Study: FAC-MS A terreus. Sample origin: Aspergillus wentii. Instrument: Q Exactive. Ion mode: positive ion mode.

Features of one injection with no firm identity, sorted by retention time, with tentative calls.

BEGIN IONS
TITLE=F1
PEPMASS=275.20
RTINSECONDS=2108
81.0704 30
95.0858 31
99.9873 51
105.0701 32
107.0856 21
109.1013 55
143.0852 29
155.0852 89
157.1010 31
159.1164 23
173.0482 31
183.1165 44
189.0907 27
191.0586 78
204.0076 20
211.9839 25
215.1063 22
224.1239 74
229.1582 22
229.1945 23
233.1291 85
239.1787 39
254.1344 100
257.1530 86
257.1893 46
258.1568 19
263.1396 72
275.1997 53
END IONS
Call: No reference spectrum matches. No formula scored well. By mass alone: 159.1164 C12H15+, 157.1010 C12H13+, 143.0852 C11H11+, 109.1013 C8H13+, 107.0856 C8H11+, 105.0701 C8H9+, 95.0858 C7H11+.

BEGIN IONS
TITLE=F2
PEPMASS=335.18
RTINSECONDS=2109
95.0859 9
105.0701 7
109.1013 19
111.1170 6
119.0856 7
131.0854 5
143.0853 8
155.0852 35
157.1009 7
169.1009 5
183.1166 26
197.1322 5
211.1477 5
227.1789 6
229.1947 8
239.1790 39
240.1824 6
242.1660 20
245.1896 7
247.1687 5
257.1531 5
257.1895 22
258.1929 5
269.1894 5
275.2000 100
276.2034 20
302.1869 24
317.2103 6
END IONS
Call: Likely calcium adduct ion: CaC14H32N2O2Cl+.

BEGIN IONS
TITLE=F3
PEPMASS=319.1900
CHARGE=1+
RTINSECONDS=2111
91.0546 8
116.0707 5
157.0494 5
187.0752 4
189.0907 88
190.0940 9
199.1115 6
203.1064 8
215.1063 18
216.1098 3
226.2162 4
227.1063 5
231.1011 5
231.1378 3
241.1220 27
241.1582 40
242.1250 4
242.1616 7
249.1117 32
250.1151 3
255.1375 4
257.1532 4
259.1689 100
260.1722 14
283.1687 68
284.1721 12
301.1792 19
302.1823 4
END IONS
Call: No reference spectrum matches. No formula scored well. By mass alone: 116.0707 C5H10NO2+, 91.0546 C7H7+.

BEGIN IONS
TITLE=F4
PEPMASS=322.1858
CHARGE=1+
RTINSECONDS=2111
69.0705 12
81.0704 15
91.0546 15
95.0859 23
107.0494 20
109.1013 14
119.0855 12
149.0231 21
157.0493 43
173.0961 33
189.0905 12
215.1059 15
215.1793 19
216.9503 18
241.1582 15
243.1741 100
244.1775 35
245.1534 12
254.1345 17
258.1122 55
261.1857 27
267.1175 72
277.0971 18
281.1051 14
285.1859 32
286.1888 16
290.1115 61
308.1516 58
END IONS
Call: Likely calcium adduct ion: CaC12H32N3O2S+.

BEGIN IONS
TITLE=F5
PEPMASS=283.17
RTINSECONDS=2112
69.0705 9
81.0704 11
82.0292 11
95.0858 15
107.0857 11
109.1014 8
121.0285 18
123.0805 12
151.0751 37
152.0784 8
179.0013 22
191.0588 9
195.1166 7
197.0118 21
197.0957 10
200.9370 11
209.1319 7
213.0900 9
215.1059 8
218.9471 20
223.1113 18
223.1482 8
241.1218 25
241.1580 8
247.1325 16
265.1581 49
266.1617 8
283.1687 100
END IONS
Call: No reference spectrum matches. No formula scored well. By mass alone: 123.0805 C8H11O+, 109.1014 C8H13+, 107.0857 C8H11+, 95.0858 C7H11+.

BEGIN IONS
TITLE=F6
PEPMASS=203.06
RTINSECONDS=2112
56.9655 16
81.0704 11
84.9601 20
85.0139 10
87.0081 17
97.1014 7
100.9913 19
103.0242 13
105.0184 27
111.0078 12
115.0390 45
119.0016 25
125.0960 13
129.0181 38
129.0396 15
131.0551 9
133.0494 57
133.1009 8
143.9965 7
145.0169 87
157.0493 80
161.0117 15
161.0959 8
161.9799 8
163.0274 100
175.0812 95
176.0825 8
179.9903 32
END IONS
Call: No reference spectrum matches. No formula scored well. By mass alone: 125.0960 C8H13O+.

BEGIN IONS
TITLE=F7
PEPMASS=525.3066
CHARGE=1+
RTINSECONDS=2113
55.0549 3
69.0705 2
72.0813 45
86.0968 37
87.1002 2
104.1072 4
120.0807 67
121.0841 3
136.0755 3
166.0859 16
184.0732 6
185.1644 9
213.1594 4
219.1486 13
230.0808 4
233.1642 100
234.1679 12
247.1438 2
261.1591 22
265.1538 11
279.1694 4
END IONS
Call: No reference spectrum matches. No formula scored well. By mass alone: 120.0807 C8H10N+, 86.0968 C5H12N+. Commonly read as 120.0807 (phenylalanine immonium), though other structures fit.

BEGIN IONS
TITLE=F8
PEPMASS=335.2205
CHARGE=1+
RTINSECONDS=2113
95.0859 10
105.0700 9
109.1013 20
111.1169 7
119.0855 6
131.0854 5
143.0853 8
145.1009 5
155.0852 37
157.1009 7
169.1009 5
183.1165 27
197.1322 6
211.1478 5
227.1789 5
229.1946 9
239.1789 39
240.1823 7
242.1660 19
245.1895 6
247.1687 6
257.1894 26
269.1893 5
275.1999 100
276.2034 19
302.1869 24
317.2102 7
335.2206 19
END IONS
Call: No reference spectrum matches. No formula scored well. By mass alone: 157.1009 C12H13+, 145.1009 C11H13+, 143.0853 C11H11+, 131.0854 C10H11+, 119.0855 C9H11+, 111.1169 C8H15+, 109.1013 C8H13+, 105.0700 C8H9+, 95.0859 C7H11+.
